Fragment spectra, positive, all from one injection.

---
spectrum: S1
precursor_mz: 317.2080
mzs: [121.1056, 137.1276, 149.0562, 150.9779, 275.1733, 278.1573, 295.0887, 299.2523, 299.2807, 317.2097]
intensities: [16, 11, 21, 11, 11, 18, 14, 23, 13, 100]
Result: Composition C18H30NaO3+; not identified further. This ion alone may not settle the call. tR 7.5 min.

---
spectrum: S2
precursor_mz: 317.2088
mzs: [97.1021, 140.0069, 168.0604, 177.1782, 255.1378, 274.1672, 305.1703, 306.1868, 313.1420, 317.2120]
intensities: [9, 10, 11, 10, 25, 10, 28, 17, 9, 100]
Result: Composition C18H30NaO3+; not identified further. This ion alone may not settle the call. tR 7.5 min.

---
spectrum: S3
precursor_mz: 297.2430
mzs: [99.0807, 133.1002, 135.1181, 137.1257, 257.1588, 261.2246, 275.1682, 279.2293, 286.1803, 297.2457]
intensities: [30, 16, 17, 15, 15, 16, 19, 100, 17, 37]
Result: Composition C18H33O3+; not identified further. tR 7.9 min.

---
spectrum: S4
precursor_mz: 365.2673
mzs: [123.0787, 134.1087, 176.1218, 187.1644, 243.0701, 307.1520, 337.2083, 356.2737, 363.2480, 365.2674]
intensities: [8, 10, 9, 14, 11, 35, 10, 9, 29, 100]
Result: Ion formula probably C22H37O4+. This scan alone may not settle the call. tR 7.6 min.

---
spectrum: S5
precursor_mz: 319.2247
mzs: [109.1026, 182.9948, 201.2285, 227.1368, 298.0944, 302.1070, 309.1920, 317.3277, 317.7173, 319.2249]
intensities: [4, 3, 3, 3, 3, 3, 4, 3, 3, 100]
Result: Composition C18H32NaO3+; not identified further. This ion alone may not settle the call. tR 7.9 min.

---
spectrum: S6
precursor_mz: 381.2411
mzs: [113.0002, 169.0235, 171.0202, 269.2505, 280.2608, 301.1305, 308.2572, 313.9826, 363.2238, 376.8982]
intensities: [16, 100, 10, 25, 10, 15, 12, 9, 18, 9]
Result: Small ions: 169.0235 C6H5N2O4+. No formula scored well. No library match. tR 7.8 min.

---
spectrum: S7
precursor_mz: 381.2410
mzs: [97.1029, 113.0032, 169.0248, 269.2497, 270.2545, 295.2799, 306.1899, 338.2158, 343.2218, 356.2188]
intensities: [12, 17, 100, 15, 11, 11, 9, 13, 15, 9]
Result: C18H38O6P+; most likely C18H37O6P as [M+H]+. No structure assigned. This scan alone may not settle the call. tR 7.6 min.
Annotated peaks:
- 169.0248: C4H10O5P+
- 269.2497: C17H33O2+
Chance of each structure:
- C=CCOCC(COCCCCCCCCCCC)OCP(=O)(O)O as [M+H]+, p=0.15
- Tri(butoxyethyl)phosphate, CCCCOCCOP(=O)(OCCOCCCC)OCCOCCCC as [M+H-H2O]+, p=0.04
- 3-[hydroxy(methoxy)phosphoryl]oxypropyl tetradecanoate, CCCCCCCCCCCCCC(=O)OCCCOP(=O)(O)OC as [M+H]+, p=0.03
- other, p=0.78

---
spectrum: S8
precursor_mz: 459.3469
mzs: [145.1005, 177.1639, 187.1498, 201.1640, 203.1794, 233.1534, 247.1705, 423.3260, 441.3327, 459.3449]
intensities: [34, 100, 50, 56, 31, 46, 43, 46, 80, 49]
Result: C29H47O4+; most likely C29H46O4 as [M+H]+. No structure assigned. Class: Prenol lipids. tR 7.5 min.
Annotated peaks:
- 145.1005: C11H13+
- 177.1639: C13H21+
- 187.1498: C14H19+
- 201.1640: C15H21+
- 203.1794: C15H23+
- 233.1534: C15H21O2+
- 247.1705: C16H23O2+
- 423.3260: C29H43O2+ loss of 2 H2O
- 459.3449: precursor

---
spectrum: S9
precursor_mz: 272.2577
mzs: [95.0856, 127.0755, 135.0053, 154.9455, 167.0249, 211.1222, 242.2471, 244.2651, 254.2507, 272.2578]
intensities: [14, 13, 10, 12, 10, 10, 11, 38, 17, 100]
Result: Composition C16H34NO2+; not identified further. tR 7.8 min.

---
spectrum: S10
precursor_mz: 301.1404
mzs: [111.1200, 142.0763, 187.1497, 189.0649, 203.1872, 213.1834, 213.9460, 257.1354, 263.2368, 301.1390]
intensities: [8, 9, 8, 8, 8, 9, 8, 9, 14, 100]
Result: Composition C16H22NaO4+; not identified further. This ion alone may not settle the call. tR 7.7 min.

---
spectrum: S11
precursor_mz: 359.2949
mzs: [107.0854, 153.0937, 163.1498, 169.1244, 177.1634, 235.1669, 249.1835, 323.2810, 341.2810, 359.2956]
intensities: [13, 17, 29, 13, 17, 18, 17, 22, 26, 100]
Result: Composition C24H39O2+; not identified further. tR 7.8 min.

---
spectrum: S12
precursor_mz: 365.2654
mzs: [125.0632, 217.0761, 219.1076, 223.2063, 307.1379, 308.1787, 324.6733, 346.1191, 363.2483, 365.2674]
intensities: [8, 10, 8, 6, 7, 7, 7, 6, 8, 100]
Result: Ion formula probably C22H37O4+. This scan alone may not settle the call. tR 7.6 min.

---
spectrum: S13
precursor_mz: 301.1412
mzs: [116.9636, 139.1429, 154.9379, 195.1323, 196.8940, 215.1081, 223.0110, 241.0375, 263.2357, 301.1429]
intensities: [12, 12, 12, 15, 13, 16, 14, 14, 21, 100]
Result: Composition C16H22NaO4+; not identified further. This ion alone may not settle the call. tR 7.8 min.

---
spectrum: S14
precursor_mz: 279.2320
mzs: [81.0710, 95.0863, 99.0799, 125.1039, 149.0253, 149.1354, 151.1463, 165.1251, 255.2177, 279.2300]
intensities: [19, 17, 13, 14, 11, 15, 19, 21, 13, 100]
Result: Ion formula probably C18H31O2+. tR 7.9 min.

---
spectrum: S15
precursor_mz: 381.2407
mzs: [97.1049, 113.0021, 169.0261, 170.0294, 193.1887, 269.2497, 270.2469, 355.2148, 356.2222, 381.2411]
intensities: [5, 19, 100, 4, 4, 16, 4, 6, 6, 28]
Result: C18H38O6P+; most likely C18H37O6P as [M+H]+. No structure assigned. This scan alone may not settle the call. tR 7.6 min.
Annotated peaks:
- 169.0261: C4H10O5P+
- 269.2497: C17H33O2+
- 381.2411: precursor
Chance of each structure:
- C=CCOCC(COCCCCCCCCCCC)OCP(=O)(O)O as [M+H]+, p=0.15
- Tri(butoxyethyl)phosphate, CCCCOCCOP(=O)(OCCOCCCC)OCCOCCCC as [M+H-H2O]+, p=0.04
- 3-[hydroxy(methoxy)phosphoryl]oxypropyl tetradecanoate, CCCCCCCCCCCCCC(=O)OCCCOP(=O)(O)OC as [M+H]+, p=0.03
- other, p=0.78

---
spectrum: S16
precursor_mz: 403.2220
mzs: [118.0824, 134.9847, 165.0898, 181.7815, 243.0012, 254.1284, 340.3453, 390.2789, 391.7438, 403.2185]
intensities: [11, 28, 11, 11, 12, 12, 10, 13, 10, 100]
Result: No formula scored well. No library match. tR 7.6 min.

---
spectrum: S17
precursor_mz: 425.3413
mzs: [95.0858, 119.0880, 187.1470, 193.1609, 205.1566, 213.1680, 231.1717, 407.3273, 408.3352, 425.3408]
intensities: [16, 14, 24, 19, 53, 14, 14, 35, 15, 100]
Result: Composition C29H45O2+; not identified further. tR 7.9 min.

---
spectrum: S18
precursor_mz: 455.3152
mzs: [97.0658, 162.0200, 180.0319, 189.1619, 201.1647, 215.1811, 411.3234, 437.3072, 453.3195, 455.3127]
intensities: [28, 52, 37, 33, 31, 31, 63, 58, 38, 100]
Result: Ion formula probably C29H43O4+. tR 7.9 min.

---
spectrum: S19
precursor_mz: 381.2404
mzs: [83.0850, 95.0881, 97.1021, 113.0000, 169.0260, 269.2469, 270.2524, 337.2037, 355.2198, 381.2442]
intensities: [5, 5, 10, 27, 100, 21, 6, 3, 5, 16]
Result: C18H38O6P+; most likely C18H37O6P as [M+H]+. No structure assigned. This scan alone may not settle the call. tR 7.6 min.
Annotated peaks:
- 83.0850: C6H11+
- 97.1021: C7H13+
- 113.0000: CH6O4P+
- 169.0260: C4H10O5P+
- 269.2469: C17H33O2+
- 381.2442: precursor
Chance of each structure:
- C=CCOCC(COCCCCCCCCCCC)OCP(=O)(O)O as [M+H]+, p=0.15
- Tri(butoxyethyl)phosphate, CCCCOCCOP(=O)(OCCOCCCC)OCCOCCCC as [M+H-H2O]+, p=0.04
- 3-[hydroxy(methoxy)phosphoryl]oxypropyl tetradecanoate, CCCCCCCCCCCCCC(=O)OCCCOP(=O)(O)OC as [M+H]+, p=0.03
- other, p=0.78

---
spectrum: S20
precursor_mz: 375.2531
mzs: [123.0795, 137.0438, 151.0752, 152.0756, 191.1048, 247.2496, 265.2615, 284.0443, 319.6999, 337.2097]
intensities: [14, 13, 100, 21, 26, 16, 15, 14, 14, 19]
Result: Ion formula probably C23H35O4+. Much of the strong signal is not assigned to this ion. tR 7.6 min.

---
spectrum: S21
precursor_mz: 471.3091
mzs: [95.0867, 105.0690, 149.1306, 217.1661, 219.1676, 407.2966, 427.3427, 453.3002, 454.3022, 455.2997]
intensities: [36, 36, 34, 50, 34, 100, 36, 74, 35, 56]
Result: Ion formula probably C29H43O5+. Much of the strong signal is not assigned to this ion. tR 7.5 min.

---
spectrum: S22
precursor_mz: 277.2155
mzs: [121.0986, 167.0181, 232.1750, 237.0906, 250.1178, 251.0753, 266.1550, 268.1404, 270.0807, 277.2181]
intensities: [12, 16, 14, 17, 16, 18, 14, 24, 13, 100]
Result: Composition C18H29O2+; not identified further. This scan alone may not settle the call. Much of the strong signal is not assigned to this ion. tR 7.6 min.

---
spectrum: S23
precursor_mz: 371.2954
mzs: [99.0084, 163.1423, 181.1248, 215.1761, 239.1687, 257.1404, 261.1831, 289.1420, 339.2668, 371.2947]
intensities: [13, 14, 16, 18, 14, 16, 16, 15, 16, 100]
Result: Ion formula probably C25H39O2+. Much of the strong signal is not assigned to this ion. tR 7.8 min.

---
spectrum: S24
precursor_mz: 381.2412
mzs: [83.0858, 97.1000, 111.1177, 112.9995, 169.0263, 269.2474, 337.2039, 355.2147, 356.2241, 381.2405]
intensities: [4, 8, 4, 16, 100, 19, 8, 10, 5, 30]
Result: C18H38O6P+; most likely C18H37O6P as [M+H]+. No structure assigned. This scan alone may not settle the call. tR 7.6 min.
Annotated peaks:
- 83.0858: C6H11+
- 97.1000: C7H13+
- 111.1177: C8H15+
- 112.9995: CH6O4P+
- 169.0263: C4H10O5P+
- 269.2474: C17H33O2+
- 381.2405: precursor
Chance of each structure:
- C=CCOCC(COCCCCCCCCCCC)OCP(=O)(O)O as [M+H]+, p=0.15
- Tri(butoxyethyl)phosphate, CCCCOCCOP(=O)(OCCOCCCC)OCCOCCCC as [M+H-H2O]+, p=0.04
- 3-[hydroxy(methoxy)phosphoryl]oxypropyl tetradecanoate, CCCCCCCCCCCCCC(=O)OCCCOP(=O)(O)OC as [M+H]+, p=0.03
- other, p=0.78

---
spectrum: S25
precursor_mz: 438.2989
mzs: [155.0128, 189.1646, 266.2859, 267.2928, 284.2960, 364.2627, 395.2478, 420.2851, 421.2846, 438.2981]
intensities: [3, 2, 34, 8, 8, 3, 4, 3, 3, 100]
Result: C21H45NO6P+; most likely C21H44NO6P as [M+H]+. No structure assigned. Class: Glycerophospholipids. tR 7.5 min.
Annotated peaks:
- 189.1646: C14H21+
- 266.2859: C18H36N+
- 284.2960: C18H38NO+
- 364.2627: C18H39NO4P+ loss of C3H6O2
- 420.2851: C21H43NO5P+ loss of H2O
- 438.2981: precursor

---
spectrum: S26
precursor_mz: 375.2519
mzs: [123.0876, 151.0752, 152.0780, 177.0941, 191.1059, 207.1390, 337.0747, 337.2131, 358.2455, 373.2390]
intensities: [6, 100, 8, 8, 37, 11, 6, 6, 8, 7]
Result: Ion formula probably C23H35O4+. tR 7.5 min.
Annotated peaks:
- 151.0752: C9H11O2+
- 191.1059: C12H15O2+
- 207.1390: C13H19O2+

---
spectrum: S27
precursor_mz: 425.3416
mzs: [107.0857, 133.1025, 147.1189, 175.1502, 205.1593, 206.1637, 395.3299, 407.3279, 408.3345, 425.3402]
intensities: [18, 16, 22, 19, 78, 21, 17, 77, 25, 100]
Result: C29H45O2+; most likely C29H44O2 as [M+H]+. No structure assigned. Class: Prenol lipids. tR 7.8 min.
Annotated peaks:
- 107.0857: C8H11+
- 133.1025: C10H13+
- 205.1593: C14H21O+
- 395.3299: C28H43O+ loss of CH2O
- 407.3279: C29H43O+ loss of H2O
- 425.3402: precursor

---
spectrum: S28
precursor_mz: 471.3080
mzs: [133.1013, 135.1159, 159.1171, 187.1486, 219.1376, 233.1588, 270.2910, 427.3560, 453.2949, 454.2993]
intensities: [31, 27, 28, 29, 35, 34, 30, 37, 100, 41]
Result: Composition C29H43O5+; not identified further. This scan alone may not settle the call. tR 7.5 min.

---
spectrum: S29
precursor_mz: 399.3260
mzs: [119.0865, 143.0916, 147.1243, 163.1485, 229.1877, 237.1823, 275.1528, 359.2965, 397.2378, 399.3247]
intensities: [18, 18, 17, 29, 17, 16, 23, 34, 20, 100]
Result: Composition C27H43O2+; not identified further. tR 7.8 min.

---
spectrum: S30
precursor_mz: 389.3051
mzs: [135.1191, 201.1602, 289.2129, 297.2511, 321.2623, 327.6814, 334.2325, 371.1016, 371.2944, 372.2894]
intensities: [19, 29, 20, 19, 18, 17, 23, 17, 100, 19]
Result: Composition C25H41O3+; not identified further. Much of the strong signal is not assigned to this ion. tR 7.8 min.

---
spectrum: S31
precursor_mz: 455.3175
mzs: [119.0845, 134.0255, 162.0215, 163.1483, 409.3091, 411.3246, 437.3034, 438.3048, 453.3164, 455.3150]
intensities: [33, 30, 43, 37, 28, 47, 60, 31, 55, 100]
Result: Ion formula probably C29H43O4+. tR 7.9 min.

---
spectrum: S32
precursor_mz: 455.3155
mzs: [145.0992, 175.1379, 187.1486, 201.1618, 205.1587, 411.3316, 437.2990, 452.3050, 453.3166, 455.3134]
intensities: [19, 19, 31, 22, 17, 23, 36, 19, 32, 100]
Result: Composition C27H44NaO4+; not identified further. This ion alone may not settle the call. tR 7.9 min.

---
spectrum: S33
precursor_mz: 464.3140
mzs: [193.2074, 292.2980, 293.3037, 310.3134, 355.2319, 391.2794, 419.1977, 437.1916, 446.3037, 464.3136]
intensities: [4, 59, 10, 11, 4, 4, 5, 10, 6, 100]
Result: Tentatively the lipid LPE O-18:2 (C23H46NO6P, [M+H]+). tR 7.7 min.
Annotated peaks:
- 292.2980: C20H38N+
- 310.3134: C20H40NO+
- 446.3037: C23H45NO5P+ loss of H2O
- 464.3136: precursor

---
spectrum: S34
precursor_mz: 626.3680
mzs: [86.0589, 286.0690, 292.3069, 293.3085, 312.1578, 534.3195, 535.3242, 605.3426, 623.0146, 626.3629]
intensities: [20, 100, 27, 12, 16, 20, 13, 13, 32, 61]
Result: Small ions: 86.0589 C4H8NO+. No formula scored well. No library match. tR 7.5 min.

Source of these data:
Sample origin: Mus musculus
MS platform: Bruker impact HD (Q-TOF)
Preparation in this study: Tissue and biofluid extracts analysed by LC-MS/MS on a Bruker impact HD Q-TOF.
Run details: time: embryonic day 17.5; treatment: poly(I:C) (maternal immune stimulation)
Title: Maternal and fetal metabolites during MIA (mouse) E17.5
Tags: Microbiome, pregnancy, fetomaternal
